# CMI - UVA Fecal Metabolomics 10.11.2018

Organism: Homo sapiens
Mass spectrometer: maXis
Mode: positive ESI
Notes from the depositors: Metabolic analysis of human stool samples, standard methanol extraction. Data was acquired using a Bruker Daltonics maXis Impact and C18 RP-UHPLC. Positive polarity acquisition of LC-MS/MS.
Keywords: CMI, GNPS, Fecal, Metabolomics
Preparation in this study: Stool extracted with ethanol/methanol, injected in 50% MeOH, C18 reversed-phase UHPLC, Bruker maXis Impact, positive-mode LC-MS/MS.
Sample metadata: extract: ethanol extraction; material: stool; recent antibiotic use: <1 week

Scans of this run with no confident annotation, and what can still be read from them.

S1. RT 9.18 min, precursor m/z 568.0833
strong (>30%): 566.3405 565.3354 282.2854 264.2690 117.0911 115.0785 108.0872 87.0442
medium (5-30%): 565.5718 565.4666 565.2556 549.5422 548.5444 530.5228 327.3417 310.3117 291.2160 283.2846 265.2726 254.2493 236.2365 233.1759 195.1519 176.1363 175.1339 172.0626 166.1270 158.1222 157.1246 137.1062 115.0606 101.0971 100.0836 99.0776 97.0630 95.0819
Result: Low-mass fragments fit 101.0971 C6H13O+, 87.0442 C4H7O2+.

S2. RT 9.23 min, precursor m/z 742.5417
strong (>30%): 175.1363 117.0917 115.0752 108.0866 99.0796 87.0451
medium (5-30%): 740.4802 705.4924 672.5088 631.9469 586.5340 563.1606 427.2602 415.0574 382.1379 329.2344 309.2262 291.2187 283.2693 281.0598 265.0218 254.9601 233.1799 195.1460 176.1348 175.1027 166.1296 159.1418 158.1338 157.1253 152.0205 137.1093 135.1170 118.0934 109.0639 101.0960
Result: Low-mass fragments fit 135.1170 C10H15+, 117.0917 C6H13O2+, 87.0451 C4H7O2+.

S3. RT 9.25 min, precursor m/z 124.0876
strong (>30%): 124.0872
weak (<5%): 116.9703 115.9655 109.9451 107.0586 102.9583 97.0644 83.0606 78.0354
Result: Composition C6H10N3+; not identified further.

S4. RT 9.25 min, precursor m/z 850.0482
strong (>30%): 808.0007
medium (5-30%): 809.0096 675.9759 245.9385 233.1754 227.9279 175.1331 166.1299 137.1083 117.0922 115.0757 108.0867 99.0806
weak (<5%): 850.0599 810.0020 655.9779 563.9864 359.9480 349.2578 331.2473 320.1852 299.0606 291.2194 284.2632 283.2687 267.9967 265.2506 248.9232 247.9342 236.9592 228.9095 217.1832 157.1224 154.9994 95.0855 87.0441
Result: Mass differences fit C3H6 to 808.0007. Low-mass fragments fit 137.1083 C8H13N2+, 117.0922 C6H13O2+.

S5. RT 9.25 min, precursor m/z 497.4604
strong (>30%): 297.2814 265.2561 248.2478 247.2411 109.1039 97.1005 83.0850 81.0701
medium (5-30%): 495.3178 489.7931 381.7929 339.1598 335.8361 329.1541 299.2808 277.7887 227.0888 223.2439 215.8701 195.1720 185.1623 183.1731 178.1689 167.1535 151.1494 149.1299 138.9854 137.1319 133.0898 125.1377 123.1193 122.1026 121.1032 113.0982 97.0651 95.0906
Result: Best ion formula, uncertain: C31H61O4+. This scan alone may not settle the call. Much of the strong signal is not assigned to this ion.

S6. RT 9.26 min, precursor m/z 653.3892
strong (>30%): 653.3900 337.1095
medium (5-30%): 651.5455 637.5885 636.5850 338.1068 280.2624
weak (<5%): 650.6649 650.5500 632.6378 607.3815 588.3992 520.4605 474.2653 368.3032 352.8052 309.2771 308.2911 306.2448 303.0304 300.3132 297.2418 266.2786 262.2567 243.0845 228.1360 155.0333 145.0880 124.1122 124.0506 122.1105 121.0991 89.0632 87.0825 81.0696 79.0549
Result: Best ion formula, uncertain: C35H57O11+. This scan alone may not settle the call.

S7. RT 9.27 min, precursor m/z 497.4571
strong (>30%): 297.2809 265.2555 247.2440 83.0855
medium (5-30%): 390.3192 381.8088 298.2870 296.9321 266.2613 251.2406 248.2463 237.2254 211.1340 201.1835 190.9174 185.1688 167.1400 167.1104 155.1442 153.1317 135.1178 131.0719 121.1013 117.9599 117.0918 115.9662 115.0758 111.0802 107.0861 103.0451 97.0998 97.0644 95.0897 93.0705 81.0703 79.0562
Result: Best ion formula, uncertain: C31H61O4+. This scan alone may not settle the call.

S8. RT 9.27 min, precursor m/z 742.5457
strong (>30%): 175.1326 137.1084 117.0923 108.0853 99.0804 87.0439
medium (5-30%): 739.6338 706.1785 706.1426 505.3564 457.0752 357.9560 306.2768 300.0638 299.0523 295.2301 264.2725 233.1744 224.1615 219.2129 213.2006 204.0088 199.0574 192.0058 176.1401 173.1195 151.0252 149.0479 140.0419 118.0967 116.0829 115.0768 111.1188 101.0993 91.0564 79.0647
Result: Low-mass fragments fit 137.1084 C8H13N2+, 117.0923 C6H13O2+, 87.0439 C4H7O2+.
